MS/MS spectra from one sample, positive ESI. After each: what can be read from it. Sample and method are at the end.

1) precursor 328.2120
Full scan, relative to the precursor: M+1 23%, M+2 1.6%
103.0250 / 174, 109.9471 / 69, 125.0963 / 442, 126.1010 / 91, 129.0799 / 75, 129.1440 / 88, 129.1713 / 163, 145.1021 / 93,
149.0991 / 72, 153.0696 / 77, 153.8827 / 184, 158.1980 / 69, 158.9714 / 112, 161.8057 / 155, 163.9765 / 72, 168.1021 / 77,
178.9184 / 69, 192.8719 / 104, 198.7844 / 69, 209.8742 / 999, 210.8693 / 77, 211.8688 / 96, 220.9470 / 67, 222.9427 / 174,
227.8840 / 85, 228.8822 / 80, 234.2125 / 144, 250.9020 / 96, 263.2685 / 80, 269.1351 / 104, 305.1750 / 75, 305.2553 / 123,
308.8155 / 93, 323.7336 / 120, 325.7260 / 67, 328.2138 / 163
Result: Ion formula probably C17H30NO5+. Another ion of the same compound would help confirm this. Much of the strong signal is not assigned to this ion. RT = 5.7 min Collision energy 15.

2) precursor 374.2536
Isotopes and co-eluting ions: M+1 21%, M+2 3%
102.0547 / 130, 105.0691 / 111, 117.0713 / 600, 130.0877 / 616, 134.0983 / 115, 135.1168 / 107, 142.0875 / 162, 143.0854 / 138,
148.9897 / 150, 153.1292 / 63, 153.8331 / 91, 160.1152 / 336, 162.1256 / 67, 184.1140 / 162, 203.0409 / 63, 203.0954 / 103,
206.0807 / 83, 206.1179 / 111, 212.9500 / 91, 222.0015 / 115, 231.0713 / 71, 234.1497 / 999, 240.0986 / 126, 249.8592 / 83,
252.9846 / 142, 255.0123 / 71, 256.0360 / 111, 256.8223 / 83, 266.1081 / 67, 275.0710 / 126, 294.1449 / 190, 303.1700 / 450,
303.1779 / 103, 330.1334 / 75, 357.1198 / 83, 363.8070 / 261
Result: Ion formula probably C19H36NO6+. This scan alone may not settle the call. Much of the strong signal is not assigned to this ion. RT = 5.7 min Collision energy 15.

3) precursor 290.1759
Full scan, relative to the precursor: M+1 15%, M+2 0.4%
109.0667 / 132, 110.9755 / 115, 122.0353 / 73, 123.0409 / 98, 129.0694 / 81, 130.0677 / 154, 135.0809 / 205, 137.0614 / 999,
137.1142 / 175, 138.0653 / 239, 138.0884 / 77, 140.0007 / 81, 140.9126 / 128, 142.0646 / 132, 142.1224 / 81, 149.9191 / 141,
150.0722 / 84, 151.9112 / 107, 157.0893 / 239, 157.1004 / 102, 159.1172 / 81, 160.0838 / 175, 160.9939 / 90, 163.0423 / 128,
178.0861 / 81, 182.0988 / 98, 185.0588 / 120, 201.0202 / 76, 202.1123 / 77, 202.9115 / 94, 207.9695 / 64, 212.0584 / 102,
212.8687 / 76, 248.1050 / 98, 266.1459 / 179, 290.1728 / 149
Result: Ion formula probably C17H24NO3+. Much of the strong signal is not assigned to this ion. RT = 5.8 min Collision energy 15.

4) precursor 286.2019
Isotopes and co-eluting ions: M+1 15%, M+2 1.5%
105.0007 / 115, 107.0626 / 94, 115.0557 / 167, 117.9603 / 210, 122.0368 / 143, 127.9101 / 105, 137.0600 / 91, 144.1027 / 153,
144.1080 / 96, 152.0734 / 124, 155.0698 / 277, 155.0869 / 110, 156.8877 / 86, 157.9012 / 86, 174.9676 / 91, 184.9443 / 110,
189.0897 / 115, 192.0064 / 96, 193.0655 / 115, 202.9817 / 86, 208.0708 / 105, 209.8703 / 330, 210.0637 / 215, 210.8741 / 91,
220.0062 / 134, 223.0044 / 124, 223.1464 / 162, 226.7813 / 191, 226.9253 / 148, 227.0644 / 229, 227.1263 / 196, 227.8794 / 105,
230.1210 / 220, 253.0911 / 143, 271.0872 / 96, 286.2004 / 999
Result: Ion formula probably C15H28NO4+. This scan alone may not settle the call. Much of the strong signal is not assigned to this ion. RT = 5.8 min Collision energy 15.

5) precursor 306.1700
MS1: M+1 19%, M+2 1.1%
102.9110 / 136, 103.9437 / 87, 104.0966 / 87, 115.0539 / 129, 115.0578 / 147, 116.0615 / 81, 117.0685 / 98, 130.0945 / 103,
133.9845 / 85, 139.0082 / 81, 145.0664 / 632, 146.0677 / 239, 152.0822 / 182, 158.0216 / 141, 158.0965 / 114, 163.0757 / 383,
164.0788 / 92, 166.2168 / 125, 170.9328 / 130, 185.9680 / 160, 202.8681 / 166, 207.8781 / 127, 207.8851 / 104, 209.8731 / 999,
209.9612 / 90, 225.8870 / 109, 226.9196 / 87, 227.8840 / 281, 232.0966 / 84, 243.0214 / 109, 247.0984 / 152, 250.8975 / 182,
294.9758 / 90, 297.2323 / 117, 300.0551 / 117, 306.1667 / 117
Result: Ion formula probably C17H24NO4+. Much of the strong signal is not assigned to this ion. RT = 5.9 min Collision energy 15.

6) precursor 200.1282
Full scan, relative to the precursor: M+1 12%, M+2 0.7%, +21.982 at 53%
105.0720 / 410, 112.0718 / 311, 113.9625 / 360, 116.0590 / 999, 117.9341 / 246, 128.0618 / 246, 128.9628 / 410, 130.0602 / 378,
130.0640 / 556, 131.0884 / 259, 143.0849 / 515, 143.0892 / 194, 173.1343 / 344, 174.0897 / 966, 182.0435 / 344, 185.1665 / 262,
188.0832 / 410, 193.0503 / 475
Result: Ion formula probably C10H18NO3+. This scan alone may not settle the call. Much of the strong signal is not assigned to this ion. RT = 5.9 min Collision energy 15.

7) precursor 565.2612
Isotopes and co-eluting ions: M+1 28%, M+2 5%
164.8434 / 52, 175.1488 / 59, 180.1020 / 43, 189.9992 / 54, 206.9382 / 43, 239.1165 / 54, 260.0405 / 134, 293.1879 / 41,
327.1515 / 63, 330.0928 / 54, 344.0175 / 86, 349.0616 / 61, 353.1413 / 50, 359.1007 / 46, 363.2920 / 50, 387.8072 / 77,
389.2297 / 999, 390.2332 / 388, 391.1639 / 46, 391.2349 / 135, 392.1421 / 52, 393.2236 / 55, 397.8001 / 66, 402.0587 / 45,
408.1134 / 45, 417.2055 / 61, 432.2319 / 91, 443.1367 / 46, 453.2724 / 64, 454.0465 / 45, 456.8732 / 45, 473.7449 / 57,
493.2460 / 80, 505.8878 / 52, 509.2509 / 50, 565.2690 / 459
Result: Ion formula probably C27H42NaO11+. Confidence 0.60. RT = 5.9 min Collision energy 15.
Peaks: 175.1488 = C13H19+; 206.9382 = C2NaO10+; 353.1413 = C12H26NaO10+; 359.1007 = C15H19O10+; 363.2920 = C23H39O3+; 389.2297 = C21H34NaO5+; 393.2236 = C20H34NaO6+; 493.2460 = C26H37O9+ (CH5NaO2 lost); 565.2690 = precursor

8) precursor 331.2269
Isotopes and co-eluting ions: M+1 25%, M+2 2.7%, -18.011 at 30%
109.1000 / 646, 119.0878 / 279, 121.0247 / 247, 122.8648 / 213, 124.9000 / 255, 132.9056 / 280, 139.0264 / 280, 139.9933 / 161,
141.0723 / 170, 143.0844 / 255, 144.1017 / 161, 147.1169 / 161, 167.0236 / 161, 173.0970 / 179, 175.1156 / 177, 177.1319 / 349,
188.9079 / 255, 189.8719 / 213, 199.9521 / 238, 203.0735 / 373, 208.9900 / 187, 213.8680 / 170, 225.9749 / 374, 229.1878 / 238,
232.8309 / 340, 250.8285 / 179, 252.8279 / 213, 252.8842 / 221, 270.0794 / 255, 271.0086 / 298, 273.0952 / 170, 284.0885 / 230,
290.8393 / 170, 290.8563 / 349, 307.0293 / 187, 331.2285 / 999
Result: The ion is C21H31O3+. This scan alone may not settle the call. Much of the strong signal is not assigned to this ion. RT = 5.9 min Collision energy 15.

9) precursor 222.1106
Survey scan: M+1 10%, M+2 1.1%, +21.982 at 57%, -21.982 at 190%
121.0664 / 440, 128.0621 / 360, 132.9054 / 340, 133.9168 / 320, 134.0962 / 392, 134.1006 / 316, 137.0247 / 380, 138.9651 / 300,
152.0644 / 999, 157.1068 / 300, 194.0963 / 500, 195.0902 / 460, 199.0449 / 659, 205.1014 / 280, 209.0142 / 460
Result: Ion formula probably C10H17NNaO3+. Another ion of the same compound would help confirm this. Much of the strong signal is not assigned to this ion. RT = 5.9 min Collision energy 15.

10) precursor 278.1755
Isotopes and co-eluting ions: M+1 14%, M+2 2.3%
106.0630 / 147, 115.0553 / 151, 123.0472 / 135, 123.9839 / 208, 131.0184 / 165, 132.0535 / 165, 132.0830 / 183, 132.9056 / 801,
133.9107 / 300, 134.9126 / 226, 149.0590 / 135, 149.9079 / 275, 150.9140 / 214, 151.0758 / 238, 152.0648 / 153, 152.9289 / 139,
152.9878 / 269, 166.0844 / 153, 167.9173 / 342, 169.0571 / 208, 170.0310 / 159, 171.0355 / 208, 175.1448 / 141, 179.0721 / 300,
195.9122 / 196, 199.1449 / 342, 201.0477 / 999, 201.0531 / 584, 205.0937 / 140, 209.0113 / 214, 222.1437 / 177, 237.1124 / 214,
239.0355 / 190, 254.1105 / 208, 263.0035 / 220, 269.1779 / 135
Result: Ion formula probably C16H24NO3+. This scan alone may not settle the call. Much of the strong signal is not assigned to this ion. RT = 5.9 min Collision energy 15.

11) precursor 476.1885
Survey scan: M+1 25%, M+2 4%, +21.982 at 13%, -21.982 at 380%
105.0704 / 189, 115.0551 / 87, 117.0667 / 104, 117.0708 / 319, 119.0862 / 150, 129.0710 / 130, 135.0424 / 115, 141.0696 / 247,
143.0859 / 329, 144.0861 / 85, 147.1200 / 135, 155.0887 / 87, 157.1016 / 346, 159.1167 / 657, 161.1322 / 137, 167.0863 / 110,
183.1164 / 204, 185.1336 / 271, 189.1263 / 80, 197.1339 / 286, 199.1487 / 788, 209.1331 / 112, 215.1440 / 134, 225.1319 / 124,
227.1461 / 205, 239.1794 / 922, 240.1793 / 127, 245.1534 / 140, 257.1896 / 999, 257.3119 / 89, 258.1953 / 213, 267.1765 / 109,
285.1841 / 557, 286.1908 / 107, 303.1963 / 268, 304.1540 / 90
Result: Likely formula C22H31NO9 ([M+Na]+, ion C22H31NNaO9+). Another ion of the same compound would help confirm this. Confidence 0.85. RT = 6.0 min Collision energy 15.
Peaks: 105.0704 = C8H9+; 115.0551 = C9H7+; 117.0708 = C9H9+; 119.0862 = C9H11+; 129.0710 = C10H9+; 135.0424 = C6H8NaO2+; 141.0696 = C11H9+; 143.0859 = C11H11+; 157.1016 = C12H13+; 159.1167 = C12H15+; 161.1322 = C12H17+; 167.0863 = C13H11+; 183.1164 = C14H15+; 185.1336 = C14H17+; 197.1339 = C15H17+; 199.1487 = C15H19+; 209.1331 = C16H17+; 215.1440 = C15H19O+; 225.1319 = C9H21O6+; 267.1765 = C19H23O+; 303.1963 = C19H27O3+

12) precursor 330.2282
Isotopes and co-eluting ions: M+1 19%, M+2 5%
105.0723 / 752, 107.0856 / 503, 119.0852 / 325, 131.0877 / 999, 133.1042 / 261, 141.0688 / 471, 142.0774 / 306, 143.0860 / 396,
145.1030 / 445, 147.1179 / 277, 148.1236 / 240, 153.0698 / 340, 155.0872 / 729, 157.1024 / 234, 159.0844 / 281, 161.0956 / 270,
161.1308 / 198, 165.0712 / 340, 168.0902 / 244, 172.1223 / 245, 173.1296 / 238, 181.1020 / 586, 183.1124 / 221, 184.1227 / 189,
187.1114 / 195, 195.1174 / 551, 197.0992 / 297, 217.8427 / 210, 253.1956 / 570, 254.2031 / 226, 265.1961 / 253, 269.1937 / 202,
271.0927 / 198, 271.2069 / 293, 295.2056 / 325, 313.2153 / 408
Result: Ion formula probably C17H32NO5+. Much of the strong signal is not assigned to this ion. RT = 6.0 min Collision energy 15.

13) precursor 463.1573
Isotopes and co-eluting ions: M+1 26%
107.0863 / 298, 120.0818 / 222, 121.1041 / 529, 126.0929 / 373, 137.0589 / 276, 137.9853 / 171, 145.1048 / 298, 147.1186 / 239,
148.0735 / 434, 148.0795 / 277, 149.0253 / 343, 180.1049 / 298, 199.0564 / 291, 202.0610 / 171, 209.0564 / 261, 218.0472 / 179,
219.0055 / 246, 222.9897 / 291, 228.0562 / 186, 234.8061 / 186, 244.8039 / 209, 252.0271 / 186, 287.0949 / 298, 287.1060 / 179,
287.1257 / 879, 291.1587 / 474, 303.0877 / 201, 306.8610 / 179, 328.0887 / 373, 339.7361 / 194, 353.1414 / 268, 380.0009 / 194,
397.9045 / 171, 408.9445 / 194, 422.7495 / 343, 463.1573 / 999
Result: Mass differences fit C6H8O6 to 287.1257. Small ions: 126.0929 C7H12NO+, 120.0818 C8H10N+, 107.0863 C8H11+. Often a marker: 120.0818 (phenylalanine immonium); isomers are possible. Formula: undetermined. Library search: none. RT = 6.0 min Collision energy 15.

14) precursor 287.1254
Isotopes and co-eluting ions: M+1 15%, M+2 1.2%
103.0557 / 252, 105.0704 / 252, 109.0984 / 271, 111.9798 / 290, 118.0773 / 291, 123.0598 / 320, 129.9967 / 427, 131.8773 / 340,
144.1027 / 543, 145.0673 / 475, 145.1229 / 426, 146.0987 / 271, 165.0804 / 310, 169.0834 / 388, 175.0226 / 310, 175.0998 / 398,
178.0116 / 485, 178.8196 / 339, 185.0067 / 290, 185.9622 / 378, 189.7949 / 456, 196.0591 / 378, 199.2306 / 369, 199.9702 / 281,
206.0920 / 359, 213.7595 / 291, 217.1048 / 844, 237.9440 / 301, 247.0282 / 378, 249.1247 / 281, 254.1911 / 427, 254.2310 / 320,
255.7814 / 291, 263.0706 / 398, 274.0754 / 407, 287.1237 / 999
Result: Ion formula probably C15H20NaO4+. This scan alone may not settle the call. Much of the strong signal is not assigned to this ion. RT = 6.1 min Collision energy 15.

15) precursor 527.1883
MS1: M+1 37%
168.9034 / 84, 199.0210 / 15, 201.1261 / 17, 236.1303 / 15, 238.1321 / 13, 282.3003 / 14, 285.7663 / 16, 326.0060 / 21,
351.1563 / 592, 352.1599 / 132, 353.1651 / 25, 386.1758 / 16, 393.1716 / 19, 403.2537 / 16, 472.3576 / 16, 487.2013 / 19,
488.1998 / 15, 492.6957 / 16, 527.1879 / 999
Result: Ion formula probably C26H32NaO10+. This scan alone may not settle the call. Confidence 0.76. RT = 6.1 min Collision energy 15.
Peaks: 351.1563 = C20H24NaO4+; 527.1879 = precursor

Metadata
Instrument: Waters SYNAPT G2-S
